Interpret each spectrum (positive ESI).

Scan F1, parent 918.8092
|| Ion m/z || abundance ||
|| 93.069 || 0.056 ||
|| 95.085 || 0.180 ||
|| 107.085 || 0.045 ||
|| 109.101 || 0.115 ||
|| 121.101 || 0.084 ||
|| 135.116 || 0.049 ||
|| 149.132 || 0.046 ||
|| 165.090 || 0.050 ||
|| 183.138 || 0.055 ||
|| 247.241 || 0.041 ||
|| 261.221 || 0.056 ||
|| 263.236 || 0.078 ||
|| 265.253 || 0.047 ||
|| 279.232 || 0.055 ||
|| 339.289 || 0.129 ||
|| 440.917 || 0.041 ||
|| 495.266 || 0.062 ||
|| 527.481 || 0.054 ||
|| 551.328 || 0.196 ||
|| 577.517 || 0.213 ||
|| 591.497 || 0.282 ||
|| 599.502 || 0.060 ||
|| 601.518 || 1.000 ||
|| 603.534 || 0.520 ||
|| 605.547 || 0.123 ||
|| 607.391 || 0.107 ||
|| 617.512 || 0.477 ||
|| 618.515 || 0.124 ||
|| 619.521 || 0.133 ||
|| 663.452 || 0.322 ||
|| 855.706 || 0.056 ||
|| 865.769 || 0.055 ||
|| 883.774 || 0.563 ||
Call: Peaks explained: 883.774 C57H103O6+, 601.518 C39H69O4+. Likely formula C57H104O7 ([M+NH4]+, ion C57H108NO7+). Likely class: Glycerolipids. Estimated probability 0.92. RT 10.9 min. Energy setting: 35.

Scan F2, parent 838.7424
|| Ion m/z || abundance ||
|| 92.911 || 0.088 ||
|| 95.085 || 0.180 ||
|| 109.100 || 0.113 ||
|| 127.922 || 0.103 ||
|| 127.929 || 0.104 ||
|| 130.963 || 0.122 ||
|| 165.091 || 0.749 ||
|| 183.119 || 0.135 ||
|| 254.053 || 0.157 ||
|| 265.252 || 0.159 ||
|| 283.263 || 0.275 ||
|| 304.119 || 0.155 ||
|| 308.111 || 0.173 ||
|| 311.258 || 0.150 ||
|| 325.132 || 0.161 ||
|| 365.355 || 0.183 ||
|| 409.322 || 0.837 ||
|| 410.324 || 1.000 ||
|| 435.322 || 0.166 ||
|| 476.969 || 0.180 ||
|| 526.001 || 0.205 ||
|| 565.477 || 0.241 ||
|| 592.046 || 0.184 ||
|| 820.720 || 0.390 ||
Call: By mass alone: 165.091 C10H13O2+, 109.100 C8H13+, 95.085 C7H11+. RT 10.8 min. Energy setting: 35.

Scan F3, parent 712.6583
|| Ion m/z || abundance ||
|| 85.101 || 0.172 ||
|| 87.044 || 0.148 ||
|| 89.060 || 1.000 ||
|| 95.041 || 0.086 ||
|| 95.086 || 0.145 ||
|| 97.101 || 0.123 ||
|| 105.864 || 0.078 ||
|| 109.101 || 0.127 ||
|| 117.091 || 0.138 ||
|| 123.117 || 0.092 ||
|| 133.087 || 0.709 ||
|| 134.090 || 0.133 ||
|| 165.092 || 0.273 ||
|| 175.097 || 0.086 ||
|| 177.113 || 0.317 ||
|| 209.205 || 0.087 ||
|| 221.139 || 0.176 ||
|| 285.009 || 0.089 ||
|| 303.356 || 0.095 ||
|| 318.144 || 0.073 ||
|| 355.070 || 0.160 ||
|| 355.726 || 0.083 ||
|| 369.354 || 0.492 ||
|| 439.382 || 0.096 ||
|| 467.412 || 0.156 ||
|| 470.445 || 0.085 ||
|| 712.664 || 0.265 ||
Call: By mass alone: 97.101 C7H13+, 95.086 C7H11+, 89.060 C4H9O2+, 87.044 C4H7O2+, 85.101 C6H13+. Often a marker: 89.060 (polyethylene glycol unit); isomers are possible. The spectrum may be mixed. RT 10.8 min. Energy setting: 35.

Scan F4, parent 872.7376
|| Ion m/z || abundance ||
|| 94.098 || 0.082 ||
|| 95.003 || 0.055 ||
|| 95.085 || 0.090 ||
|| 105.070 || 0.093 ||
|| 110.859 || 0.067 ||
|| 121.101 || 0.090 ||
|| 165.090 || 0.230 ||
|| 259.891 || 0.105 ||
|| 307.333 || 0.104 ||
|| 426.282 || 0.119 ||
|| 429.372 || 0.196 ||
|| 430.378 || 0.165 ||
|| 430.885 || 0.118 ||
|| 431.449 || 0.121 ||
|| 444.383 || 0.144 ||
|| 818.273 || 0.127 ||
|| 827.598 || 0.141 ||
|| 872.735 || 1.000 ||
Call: Tentative composition C55H99O7+. The selected precursor is its M+1 isotope peak. RT 10.8 min. Energy setting: 35.

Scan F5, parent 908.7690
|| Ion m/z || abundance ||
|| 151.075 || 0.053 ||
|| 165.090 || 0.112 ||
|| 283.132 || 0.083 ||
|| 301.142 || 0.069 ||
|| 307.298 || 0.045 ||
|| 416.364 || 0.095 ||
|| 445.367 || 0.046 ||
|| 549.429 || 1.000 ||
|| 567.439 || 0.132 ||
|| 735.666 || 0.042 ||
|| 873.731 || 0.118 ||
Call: Losses from the precursor: H2O + NH3 to 873.731. Main product ions: 873.731 C58H97O5+, 567.439 C37H59O4+, 549.429 C37H57O3+, 165.090 C10H13O2+. Tentative composition C58H102NO6+. Estimated probability 0.84. RT 10.9 min. Energy setting: 35.

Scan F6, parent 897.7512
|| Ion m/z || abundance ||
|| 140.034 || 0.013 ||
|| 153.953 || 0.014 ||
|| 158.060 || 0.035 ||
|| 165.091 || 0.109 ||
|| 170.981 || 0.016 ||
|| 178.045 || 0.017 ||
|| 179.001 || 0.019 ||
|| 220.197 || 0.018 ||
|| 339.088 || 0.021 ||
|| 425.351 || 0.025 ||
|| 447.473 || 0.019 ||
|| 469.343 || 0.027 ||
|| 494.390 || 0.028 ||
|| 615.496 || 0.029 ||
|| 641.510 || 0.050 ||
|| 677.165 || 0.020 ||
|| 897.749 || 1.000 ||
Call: Ion formula C55H102NaO7+; adduct and structure open. A better scan would help confirm this. RT 10.9 min. Energy setting: 35.

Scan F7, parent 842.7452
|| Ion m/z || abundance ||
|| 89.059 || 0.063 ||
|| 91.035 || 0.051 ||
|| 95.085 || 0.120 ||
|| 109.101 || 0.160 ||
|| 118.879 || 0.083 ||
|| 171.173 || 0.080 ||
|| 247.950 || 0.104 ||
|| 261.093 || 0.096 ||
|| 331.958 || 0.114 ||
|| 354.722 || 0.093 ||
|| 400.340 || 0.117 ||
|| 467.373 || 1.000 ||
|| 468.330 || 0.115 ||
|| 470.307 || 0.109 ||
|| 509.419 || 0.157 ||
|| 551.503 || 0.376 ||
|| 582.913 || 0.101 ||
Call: By mass alone: 109.101 C8H13+, 95.085 C7H11+, 89.059 C4H9O2+. RT 10.9 min. Energy setting: 35.

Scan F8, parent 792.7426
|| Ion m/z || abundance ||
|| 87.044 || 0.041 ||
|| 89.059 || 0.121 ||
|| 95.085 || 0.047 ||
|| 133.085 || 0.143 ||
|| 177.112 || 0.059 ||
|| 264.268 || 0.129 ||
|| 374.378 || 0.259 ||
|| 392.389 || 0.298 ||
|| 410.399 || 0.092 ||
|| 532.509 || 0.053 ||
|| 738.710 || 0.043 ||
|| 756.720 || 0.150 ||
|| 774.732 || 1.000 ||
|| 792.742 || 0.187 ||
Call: Losses from the precursor: H2O to 774.732. Main product ions: 774.732 C50H96NO4+, 756.720 C50H94NO3+, 392.389 C26H50NO+, 374.378 C26H48N+. Tentatively the lipid Cer 50:2;O4 (C50H97NO5, [M+H]+). Estimated probability 0.65. The spectrum may be mixed. RT 10.8 min. Energy setting: 35.

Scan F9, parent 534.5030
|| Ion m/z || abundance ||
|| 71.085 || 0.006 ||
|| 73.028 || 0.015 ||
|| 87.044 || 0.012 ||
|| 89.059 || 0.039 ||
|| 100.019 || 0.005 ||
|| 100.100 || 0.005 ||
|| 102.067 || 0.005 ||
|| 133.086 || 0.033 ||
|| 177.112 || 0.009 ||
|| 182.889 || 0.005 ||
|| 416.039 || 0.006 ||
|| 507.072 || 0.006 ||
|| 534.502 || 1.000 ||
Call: By mass alone: 89.059 C4H9O2+, 87.044 C4H7O2+, 73.028 C3H5O2+, 71.085 C5H11+. Often a marker: 89.059 (polyethylene glycol unit); isomers are possible. RT 10.9 min. Energy setting: 35.

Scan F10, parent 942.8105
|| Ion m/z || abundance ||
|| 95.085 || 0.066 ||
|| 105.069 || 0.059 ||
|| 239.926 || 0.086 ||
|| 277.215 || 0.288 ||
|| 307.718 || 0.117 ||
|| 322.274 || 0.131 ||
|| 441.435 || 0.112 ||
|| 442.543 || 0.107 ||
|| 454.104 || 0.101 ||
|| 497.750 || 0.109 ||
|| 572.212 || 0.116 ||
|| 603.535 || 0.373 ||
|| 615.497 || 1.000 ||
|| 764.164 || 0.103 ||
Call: Tentative composition C59H108NO7+. RT 10.8 min. Energy setting: 35.

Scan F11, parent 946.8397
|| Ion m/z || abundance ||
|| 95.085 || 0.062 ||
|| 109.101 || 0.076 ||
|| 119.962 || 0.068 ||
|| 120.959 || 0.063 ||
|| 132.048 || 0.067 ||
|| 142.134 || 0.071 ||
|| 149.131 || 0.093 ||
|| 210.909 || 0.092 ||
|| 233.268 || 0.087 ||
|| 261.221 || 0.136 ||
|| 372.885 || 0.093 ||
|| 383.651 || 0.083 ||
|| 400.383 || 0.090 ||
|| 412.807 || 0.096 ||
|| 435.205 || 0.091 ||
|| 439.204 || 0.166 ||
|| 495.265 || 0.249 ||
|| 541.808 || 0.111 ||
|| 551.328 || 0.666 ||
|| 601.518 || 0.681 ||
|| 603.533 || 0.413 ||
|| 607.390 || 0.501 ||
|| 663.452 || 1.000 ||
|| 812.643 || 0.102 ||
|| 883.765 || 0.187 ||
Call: Tentative composition C59H112NO7+. A better scan would help confirm this. Much of the strong signal is not assigned to this ion. RT 10.9 min. Energy setting: 35.

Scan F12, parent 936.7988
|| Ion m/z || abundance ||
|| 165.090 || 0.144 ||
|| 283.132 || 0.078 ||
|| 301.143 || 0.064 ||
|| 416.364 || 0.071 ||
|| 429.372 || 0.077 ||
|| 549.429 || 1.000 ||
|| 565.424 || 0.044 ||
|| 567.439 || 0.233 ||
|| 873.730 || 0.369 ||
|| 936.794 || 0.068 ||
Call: Tentative composition C60H106NO6+. Estimated probability 0.69. RT 10.9 min. Energy setting: 35.

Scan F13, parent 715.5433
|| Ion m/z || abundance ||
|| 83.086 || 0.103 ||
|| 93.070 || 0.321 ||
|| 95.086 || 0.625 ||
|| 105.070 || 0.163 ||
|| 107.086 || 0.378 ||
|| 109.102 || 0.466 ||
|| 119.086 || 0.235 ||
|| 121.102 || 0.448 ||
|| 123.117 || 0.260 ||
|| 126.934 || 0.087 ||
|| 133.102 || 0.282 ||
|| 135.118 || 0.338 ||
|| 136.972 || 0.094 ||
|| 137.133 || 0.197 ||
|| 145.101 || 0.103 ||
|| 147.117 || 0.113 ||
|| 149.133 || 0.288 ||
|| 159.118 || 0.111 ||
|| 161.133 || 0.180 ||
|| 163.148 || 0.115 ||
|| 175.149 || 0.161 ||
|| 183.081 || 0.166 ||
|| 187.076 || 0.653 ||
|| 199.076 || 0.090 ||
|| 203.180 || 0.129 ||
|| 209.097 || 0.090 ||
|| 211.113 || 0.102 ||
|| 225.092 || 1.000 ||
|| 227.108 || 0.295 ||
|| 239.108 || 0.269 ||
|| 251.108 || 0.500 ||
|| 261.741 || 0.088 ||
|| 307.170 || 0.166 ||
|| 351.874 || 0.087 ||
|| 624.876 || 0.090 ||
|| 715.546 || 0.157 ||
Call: By mass alone: 145.101 C11H13+, 137.133 C10H17+, 105.070 C8H9+, 93.070 C7H9+, 83.086 C6H11+. RT 10.9 min. Energy setting: 35.

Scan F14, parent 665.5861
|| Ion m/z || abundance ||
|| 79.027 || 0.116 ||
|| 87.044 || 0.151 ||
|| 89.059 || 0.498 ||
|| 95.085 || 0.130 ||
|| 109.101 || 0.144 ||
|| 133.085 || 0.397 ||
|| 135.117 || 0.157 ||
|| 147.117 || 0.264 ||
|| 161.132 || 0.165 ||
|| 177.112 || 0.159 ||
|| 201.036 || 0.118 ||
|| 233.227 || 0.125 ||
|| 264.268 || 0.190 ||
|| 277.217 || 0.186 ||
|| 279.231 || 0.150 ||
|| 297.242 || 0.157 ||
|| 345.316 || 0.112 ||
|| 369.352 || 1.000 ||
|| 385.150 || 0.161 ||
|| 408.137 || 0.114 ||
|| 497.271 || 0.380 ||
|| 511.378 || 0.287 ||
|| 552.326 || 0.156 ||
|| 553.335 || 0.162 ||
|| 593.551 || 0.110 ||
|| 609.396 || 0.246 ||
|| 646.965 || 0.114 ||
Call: Fragments: 369.352 C27H45+, 297.242 C18H33O3+, 161.132 C12H17+, 147.117 C11H15+, 135.117 C10H15+, 87.044 C4H7O2+. Likely the lipid CE 18:2;O (C45H76O3, [M+H]+). Estimated probability 0.74. The spectrum may be mixed. RT 10.9 min. Energy setting: 35.

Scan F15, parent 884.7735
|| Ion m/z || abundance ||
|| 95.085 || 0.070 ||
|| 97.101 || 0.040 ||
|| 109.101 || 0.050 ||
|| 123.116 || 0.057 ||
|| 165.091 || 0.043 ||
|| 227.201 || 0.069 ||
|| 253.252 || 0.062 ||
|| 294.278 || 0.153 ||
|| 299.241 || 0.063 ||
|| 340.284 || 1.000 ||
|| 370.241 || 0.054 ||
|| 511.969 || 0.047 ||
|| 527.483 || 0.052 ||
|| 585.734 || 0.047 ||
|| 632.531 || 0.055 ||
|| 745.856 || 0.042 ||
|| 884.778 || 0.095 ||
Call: By mass alone: 123.116 C9H15+, 95.085 C7H11+. RT 10.8 min. Energy setting: 35.

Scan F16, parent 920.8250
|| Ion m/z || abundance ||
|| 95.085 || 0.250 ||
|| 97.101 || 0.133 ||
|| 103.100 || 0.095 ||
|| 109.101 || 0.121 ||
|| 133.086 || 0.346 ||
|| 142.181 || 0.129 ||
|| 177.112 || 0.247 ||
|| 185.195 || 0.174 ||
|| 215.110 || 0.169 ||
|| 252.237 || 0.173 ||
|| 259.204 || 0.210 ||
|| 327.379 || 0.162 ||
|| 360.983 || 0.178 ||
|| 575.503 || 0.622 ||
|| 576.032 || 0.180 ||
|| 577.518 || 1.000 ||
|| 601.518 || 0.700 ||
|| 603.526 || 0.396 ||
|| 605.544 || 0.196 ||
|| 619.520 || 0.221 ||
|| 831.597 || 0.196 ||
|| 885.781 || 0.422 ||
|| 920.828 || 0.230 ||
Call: Tentative composition C57H110NO7+. The call may need more than this one scan. RT 10.9 min. Energy setting: 35.

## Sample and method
Species: Homo sapiens
MS platform: Obitrap ID-X Tribrid
Method: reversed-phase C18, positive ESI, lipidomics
Material: tibial bone
Clinical group: deceased body donor
Time: 219 days post-mortem
Decomposition stage: Skeletonised
Dataset: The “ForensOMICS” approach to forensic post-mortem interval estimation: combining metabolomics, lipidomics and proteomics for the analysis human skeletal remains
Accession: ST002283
